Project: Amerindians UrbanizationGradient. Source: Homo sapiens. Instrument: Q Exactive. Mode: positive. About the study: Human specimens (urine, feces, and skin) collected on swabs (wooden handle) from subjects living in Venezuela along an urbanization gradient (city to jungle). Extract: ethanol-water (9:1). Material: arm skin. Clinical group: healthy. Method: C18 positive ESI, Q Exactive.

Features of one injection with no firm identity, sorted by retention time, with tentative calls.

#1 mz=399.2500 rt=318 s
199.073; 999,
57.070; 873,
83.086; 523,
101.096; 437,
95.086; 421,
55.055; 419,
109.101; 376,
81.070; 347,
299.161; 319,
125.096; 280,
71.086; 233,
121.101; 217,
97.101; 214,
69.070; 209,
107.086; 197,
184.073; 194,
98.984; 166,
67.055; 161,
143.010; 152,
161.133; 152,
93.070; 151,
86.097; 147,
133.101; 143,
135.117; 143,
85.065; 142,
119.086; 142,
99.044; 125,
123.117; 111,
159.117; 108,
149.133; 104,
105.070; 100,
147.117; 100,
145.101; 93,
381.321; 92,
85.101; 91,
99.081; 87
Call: Fragments with one fitting formula: 161.133 C12H17+, 159.117 C12H15+, 149.133 C11H17+, 147.117 C11H15+, 145.101 C11H13+, 135.117 C10H15+, 123.117 C9H15+, 119.086 C9H11+, 109.101 C8H13+, 107.086 C8H11+, 105.070 C8H9+, 97.101 C7H13+, 95.086 C7H11+, 93.070 C7H9+, 86.097 C5H12N+, 85.101 C6H13+, 83.086 C6H11+, 81.070 C6H9+, 71.086 C5H11+, 69.070 C5H9+, 67.055 C5H7+, 57.070 C4H9+, 55.055 C4H7+. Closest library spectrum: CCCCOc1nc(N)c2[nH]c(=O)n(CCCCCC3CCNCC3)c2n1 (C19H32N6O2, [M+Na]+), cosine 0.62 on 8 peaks; too weak to name it.

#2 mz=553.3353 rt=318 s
193.122; 999 = C12H17O2+,
291.195; 869 = C18H27O3+,
227.128; 480 = C12H19O4+,
553.333; 360 = C28H50NaO9+ (precursor),
165.091; 325 = C10H13O2+,
125.096; 313,
97.101; 240 = C7H13+,
107.086; 193 = C8H11+,
67.055; 192 = C5H7+,
245.138; 188 = C12H21O5+,
171.102; 175 = C9H15O3+,
109.101; 168 = C8H13+,
535.327; 167 = C28H48NaO8+ (loss of H2O),
189.112; 163 = C9H17O4+,
245.190; 162 = C17H25O+,
93.070; 136 = C7H9+,
365.232; 124 = C21H33O5+,
81.070; 119 = C6H9+,
153.091; 105 = C9H13O2+,
135.081; 96 = C9H11O+,
151.112; 96 = C10H15O+,
179.107; 95 = C11H15O2+,
71.086; 89 = C5H11+,
83.086; 87 = C6H11+,
55.055; 87 = C4H7+,
79.055; 87 = C6H7+,
95.086; 85 = C7H11+,
99.081; 81 = C6H11O+,
57.070; 79 = C4H9+,
263.200; 74 = C17H27O2+,
211.094; 72 = C9H16NaO4+,
273.184; 60,
177.127; 57 = C12H17O+,
292.199; 53,
393.226; 51 = C20H34NaO6+,
447.347; 48 = C26H48NaO4+
Call: Ion formula probably C28H50NaO9+.

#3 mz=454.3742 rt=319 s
89.060; 999 = C4H9O2+,
133.086; 578,
283.175; 406 = C12H27O7+,
177.112; 177 = C8H17O4+,
57.070; 108 = C4H9+,
71.086; 95 = C5H11+,
85.101; 81 = C6H13+,
95.086; 57 = C7H11+,
81.070; 43 = C6H9+,
437.349; 42 = C23H49O7+ (loss of NH3),
109.101; 41 = C8H13+,
195.123; 36,
83.086; 32,
447.346; 32,
107.086; 32,
239.149; 31,
93.070; 30,
97.101; 30
Call: [M+NH4]+ of C23H48O7; a weak lead is CCCCCCCCCCCOCCOCCOCCOCCOCCOCCO or something close to it. Likely class: Organooxygen compounds. (p = 0.63).
Candidates for C23H48O7 [M+NH4]+, with the chance of each: CCCCCCCCCCCOCCOCCOCCOCCOCCOCCO (0.63) | other (0.37)

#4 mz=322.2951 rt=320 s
151.097; 999 = C6H15O4+,
89.060; 847,
133.086; 128,
107.070; 59 = C4H11O3+,
57.070; 30
Call: [M+NH4]+ of C17H36O4; a weak lead is 2-[2-(2-undecoxyethoxy)ethoxy]ethanol, CCCCCCCCCCCOCCOCCOCCO or something close to it. Likely class: Organooxygen compounds. (p = 0.68).
Candidates for C17H36O4 [M+NH4]+, with the chance of each: 2-[2-(2-undecoxyethoxy)ethoxy]ethanol, CCCCCCCCCCCOCCOCCOCCO (0.68) | 2-[2-[2-(9-methyldecoxy)ethoxy]ethoxy]ethanol, CC(C)CCCCCCCCOCCOCCOCCO (0.07) | other (0.25)

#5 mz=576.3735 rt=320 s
227.128; 999 = C12H19O4+,
125.096; 648,
189.112; 575 = C9H17O4+,
371.243; 555 = C20H35O6+,
97.101; 398 = C7H13+,
397.223; 331,
415.233; 231 = C21H35O8+,
57.070; 218 = C4H9+,
541.335; 163 = C29H49O9+ (loss of H2O + NH3),
127.112; 152 = C8H15O+,
171.102; 136 = C9H15O3+,
107.086; 133 = C8H11+,
83.086; 131 = C6H11+,
67.055; 109 = C5H7+,
245.138; 102 = C12H21O5+,
109.101; 93 = C8H13+,
228.132; 90,
81.070; 87 = C6H9+,
55.055; 86 = C4H7+,
153.091; 82 = C9H13O2+,
135.081; 68 = C9H11O+,
95.086; 63 = C7H11+,
201.148; 53 = C11H21O3+,
69.070; 52 = C5H9+,
93.070; 51 = C7H9+,
370.230; 47,
143.107; 46 = C8H15O2+,
372.247; 45,
190.116; 43,
126.099; 42,
79.054; 39,
447.347; 32,
121.101; 31
Call: Ion formula probably C29H54NO10+.

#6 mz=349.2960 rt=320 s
89.060; 999,
133.086; 415,
195.123; 388 = C8H19O5+,
57.070; 162 = C4H9+,
71.086; 139 = C5H11+,
85.101; 94 = C6H13+,
151.097; 88 = C6H15O4+,
107.070; 79 = C4H11O3+,
177.113; 58,
95.086; 47 = C7H11+,
81.070; 37,
109.101; 35,
184.074; 35
Call: [M+H]+ of C19H40O5; a weak lead is 2-[2-[2-(2-undecoxyethoxy)ethoxy]ethoxy]ethanol, CCCCCCCCCCCOCCOCCOCCOCCO or something close to it. Likely class: Organooxygen compounds. (p = 0.54).
Candidates for C19H40O5 [M+H]+, with the chance of each: 2-[2-[2-(2-undecoxyethoxy)ethoxy]ethoxy]ethanol, CCCCCCCCCCCOCCOCCOCCOCCO (0.54) | 2-[2-[2-[2-(3-methyldecoxy)ethoxy]ethoxy]ethoxy]ethanol, CCCCCCCC(C)CCOCCOCCOCCOCCO (0.05) | other (0.41)

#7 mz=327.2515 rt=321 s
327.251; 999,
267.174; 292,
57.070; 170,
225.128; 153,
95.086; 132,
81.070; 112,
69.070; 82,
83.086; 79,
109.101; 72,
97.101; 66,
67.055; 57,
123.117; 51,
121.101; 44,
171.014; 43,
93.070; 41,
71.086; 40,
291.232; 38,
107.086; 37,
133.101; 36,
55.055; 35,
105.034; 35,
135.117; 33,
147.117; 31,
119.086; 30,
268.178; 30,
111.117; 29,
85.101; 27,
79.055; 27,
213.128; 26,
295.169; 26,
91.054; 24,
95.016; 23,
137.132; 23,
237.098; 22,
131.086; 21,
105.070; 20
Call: Losses from the precursor: 2 H2O to 291.232. Fragments with one fitting formula: 137.132 C10H17+, 135.117 C10H15+, 123.117 C9H15+, 119.086 C9H11+, 111.117 C8H15+, 109.101 C8H13+, 107.086 C8H11+, 105.070 C8H9+, 97.101 C7H13+, 95.086 C7H11+, 93.070 C7H9+, 91.054 C7H7+, 85.101 C6H13+, 83.086 C6H11+, 81.070 C6H9+, 79.055 C6H7+, 71.086 C5H11+, 69.070 C5H9+, 67.055 C5H7+, 57.070 C4H9+, 55.055 C4H7+.

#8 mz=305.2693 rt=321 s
89.060; 999,
151.097; 435 = C6H15O4+,
57.070; 238 = C4H9+,
71.086; 233 = C5H11+,
85.101; 147 = C6H13+,
91.054; 143 = C7H7+,
133.086; 130,
107.070; 67 = C4H11O3+,
212.238; 66,
95.086; 59 = C7H11+,
137.060; 59,
121.101; 59,
107.086; 52 = C8H11+,
81.070; 50 = C6H9+,
58.066; 45,
69.070; 42 = C5H9+,
109.101; 42 = C8H13+,
83.086; 41 = C6H11+,
191.180; 41 = C14H23+,
93.070; 37,
288.196; 35,
59.050; 34,
287.237; 32,
97.101; 31,
135.117; 30
Call: [M+H]+ of C17H36O4; a weak lead is 2-[2-(2-undecoxyethoxy)ethoxy]ethanol, CCCCCCCCCCCOCCOCCOCCO or something close to it. Likely class: Organooxygen compounds. (p = 0.62).
Candidates for C17H36O4 [M+H]+, with the chance of each: 2-[2-(2-undecoxyethoxy)ethoxy]ethanol, CCCCCCCCCCCOCCOCCOCCO (0.62) | other (0.38)

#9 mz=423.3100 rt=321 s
125.060; 999 = C7H9O2+,
97.065; 879 = C6H9O+,
95.086; 827 = C7H11+,
81.070; 780 = C6H9+,
69.070; 666 = C5H9+,
263.237; 639 = C18H31O+,
109.101; 561 = C8H13+,
143.070; 534 = C7H11O3+,
121.101; 415,
67.055; 405 = C5H7+,
89.060; 385,
71.086; 352 = C5H11+,
93.070; 332 = C7H9+,
57.070; 328 = C4H9+,
83.086; 307 = C6H11+,
245.227; 296 = C18H29+,
133.101; 286,
107.086; 285 = C8H11+,
123.117; 281 = C9H15+,
135.117; 254 = C10H15+,
149.133; 237 = C11H17+,
109.065; 214 = C7H9O+,
161.133; 213 = C12H17+,
97.101; 209 = C7H13+,
85.101; 201 = C6H13+,
147.117; 179 = C11H15+,
119.086; 175 = C9H11+,
133.086; 174,
79.054; 164 = C6H7+,
163.148; 155 = C12H19+,
55.055; 143 = C4H7+,
73.029; 141 = C3H5O2+,
175.149; 139 = C13H19+,
99.081; 130 = C6H11O+,
115.075; 119 = C6H11O2+,
279.232; 113 = C18H31O2+
Call: C25H43O5+; most likely C25H42O5 as [M+H]+. No structure assigned. (p = 0.80)

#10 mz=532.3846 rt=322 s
227.128; 999 = C12H19O4+,
245.138; 473 = C12H21O5+,
125.096; 437,
497.348; 428 = C28H49O7+ (loss of H2O + NH3),
97.101; 343 = C7H13+,
189.112; 340 = C9H17O4+,
327.253; 227 = C19H35O4+,
95.086; 175 = C7H11+,
81.070; 173 = C6H9+,
83.086; 163 = C6H11+,
57.070; 134 = C4H9+,
109.101; 132 = C8H13+,
271.227; 128 = C16H31O3+,
107.086; 125 = C8H11+,
123.117; 117 = C9H15+,
69.070; 114 = C5H9+,
67.055; 104 = C5H7+,
55.055; 99 = C4H7+,
127.112; 95 = C8H15O+,
217.195; 82 = C16H25+,
121.101; 80,
171.102; 72 = C9H15O3+,
93.070; 64 = C7H9+,
228.131; 62,
113.096; 62 = C7H13O+,
79.054; 57 = C6H7+,
135.117; 57 = C10H15+,
71.086; 56 = C5H11+,
123.081; 52,
153.091; 50 = C9H13O2+,
85.101; 49 = C6H13+,
133.101; 48,
111.117; 48 = C8H15+,
135.080; 48 = C9H11O+,
213.113; 46 = C11H17O4+,
111.081; 45 = C7H11O+
Call: Ion formula probably C28H54NO8+.

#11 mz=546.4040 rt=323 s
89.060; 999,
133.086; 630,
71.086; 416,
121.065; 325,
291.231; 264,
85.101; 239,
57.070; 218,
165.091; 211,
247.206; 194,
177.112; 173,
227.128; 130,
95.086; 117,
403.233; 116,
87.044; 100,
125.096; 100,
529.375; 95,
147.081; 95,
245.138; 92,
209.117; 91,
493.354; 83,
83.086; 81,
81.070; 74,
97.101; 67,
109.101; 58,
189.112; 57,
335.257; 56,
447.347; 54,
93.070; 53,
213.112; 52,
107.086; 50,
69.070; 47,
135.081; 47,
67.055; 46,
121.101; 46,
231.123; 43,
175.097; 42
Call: Fragments with one fitting formula: 109.101 C8H13+, 107.086 C8H11+, 97.101 C7H13+, 95.086 C7H11+, 93.070 C7H9+, 89.060 C4H9O2+, 87.044 C4H7O2+, 85.101 C6H13+, 83.086 C6H11+, 81.070 C6H9+, 71.086 C5H11+, 57.070 C4H9+. Commonly read as 89.060 (polyethylene glycol unit), though other structures fit.

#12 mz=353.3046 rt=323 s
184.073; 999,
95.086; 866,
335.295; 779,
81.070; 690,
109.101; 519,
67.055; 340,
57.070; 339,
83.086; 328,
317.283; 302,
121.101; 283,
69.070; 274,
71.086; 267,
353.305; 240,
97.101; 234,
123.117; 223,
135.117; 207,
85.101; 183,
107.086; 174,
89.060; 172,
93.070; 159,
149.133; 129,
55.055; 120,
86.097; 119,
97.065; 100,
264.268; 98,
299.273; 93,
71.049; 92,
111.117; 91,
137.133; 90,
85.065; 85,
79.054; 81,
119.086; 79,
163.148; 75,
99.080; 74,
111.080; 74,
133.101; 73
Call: Losses from the precursor: H2O to 335.295, 2 H2O to 317.283. Fragments with one fitting formula: 163.148 C12H19+, 149.133 C11H17+, 137.133 C10H17+, 135.117 C10H15+, 123.117 C9H15+, 119.086 C9H11+, 111.117 C8H15+, 109.101 C8H13+, 107.086 C8H11+, 97.101 C7H13+, 95.086 C7H11+, 93.070 C7H9+, 89.060 C4H9O2+, 86.097 C5H12N+, 85.101 C6H13+, 85.065 C5H9O+, 83.086 C6H11+, 81.070 C6H9+, 79.054 C6H7+, 71.086 C5H11+, 71.049 C4H7O+, 69.070 C5H9+, 67.055 C5H7+, 57.070 C4H9+, 55.055 C4H7+. Commonly read as 89.060 (polyethylene glycol unit), though other structures fit.

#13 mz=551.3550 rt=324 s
551.356; 999 = C29H52NaO8+ (precursor),
95.086; 93 = C7H11+,
81.070; 81 = C6H9+,
57.070; 65 = C4H9+,
71.086; 62 = C5H11+,
109.101; 56 = C8H13+,
83.086; 45 = C6H11+,
67.055; 38 = C5H7+,
125.096; 36,
242.284; 35,
121.101; 33,
97.101; 33 = C7H13+,
69.070; 32 = C5H9+,
107.086; 32 = C8H11+,
93.070; 30 = C7H9+,
227.128; 28 = C12H19O4+,
85.101; 27 = C6H13+,
135.117; 22 = C10H15+,
133.101; 21,
191.106; 20 = C12H15O2+,
123.117; 20 = C9H15+,
111.081; 20 = C7H11O+,
533.350; 19,
55.055; 19 = C4H7+,
123.080; 18,
111.042; 18 = C4H8NaO2+,
199.095; 18 = C8H16NaO4+,
99.044; 17 = C5H7O2+,
119.085; 17 = C9H11+,
181.084; 16 = C8H14NaO3+,
145.102; 16 = C11H13+,
149.096; 16 = C10H13O+,
95.049; 16 = C6H7O+,
135.080; 14 = C9H11O+,
447.343; 14 = C26H48NaO4+,
209.117; 10 = C12H17O3+
Call: Ion formula probably C29H52NaO8+. This ion alone may not settle the call. (p = 0.80)

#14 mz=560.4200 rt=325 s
227.128; 999 = C12H19O4+,
245.138; 809 = C12H21O5+,
507.368; 578 = C30H51O6+ (loss of 2 H2O + NH3),
125.096; 524,
189.112; 497 = C9H17O4+,
97.101; 391 = C7H13+,
337.274; 351 = C21H37O3+,
95.086; 266 = C7H11+,
81.070; 255 = C6H9+,
109.101; 239 = C8H13+,
67.055; 178 = C5H7+,
83.086; 173 = C6H11+,
107.086; 135 = C8H11+,
93.070; 117 = C7H9+,
121.101; 107,
263.237; 97 = C18H31O+,
171.102; 97 = C9H15O3+,
123.117; 94 = C9H15+,
57.070; 93 = C4H9+,
69.070; 90 = C5H9+,
55.055; 87 = C4H7+,
133.101; 83,
111.080; 74 = C7H11O+,
135.117; 72 = C10H15+,
508.373; 71,
213.112; 68 = C11H17O4+,
245.226; 68 = C18H29+,
79.054; 63 = C6H7+,
153.091; 63 = C9H13O2+,
119.086; 63 = C9H11+,
135.081; 61 = C9H11O+,
147.117; 60 = C11H15+,
71.086; 58 = C5H11+,
161.132; 56 = C12H17+,
228.131; 54,
127.112; 53 = C8H15O+
Call: Ion formula probably C30H58NO8+.

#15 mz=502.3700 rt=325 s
89.060; 999,
133.086; 589,
121.065; 430 = C8H9O+,
71.086; 389 = C5H11+,
165.091; 312 = C10H13O2+,
291.232; 298,
359.207; 278 = C18H31O7+,
85.101; 244 = C6H13+,
57.070; 200 = C4H9+,
95.086; 183 = C7H11+,
247.206; 182 = C17H27O+,
485.347; 167 = C27H49O7+ (loss of NH3),
177.112; 149,
81.070; 123 = C6H9+,
147.080; 119 = C10H11O+,
209.117; 116 = C12H17O3+,
109.101; 95 = C8H13+,
149.096; 93 = C10H13O+,
93.070; 88 = C7H9+,
97.101; 84 = C7H13+,
107.086; 83 = C8H11+,
83.086; 79 = C6H11+,
69.070; 72 = C5H9+,
121.101; 69,
447.348; 68,
87.044; 67 = C4H7O2+,
119.086; 65 = C9H11+,
467.334; 62,
67.055; 61 = C5H7+,
264.268; 61 = C18H34N+,
135.081; 60 = C9H11O+,
125.096; 54,
135.117; 50 = C10H15+,
147.117; 45 = C11H15+,
109.065; 45 = C7H9O+,
123.117; 42 = C9H15+
Call: [M+NH4]+ of C27H48O7; a weak lead is CCCCCCCCCc1ccc(OCCOCCOCCOCCOCCOCCO)cc1 or something close to it. Likely class: Benzene and substituted derivatives. (p = 0.51).
Candidates for C27H48O7 [M+NH4]+, with the chance of each: CCCCCCC(C)(C)c1ccc(OCCOCCOCCOCCOCCOCCO)cc1 (0.21) | CCCCCCCCCc1ccc(OCCOCCOCCOCCOCCOCCO)cc1 (0.14) | other (0.65)
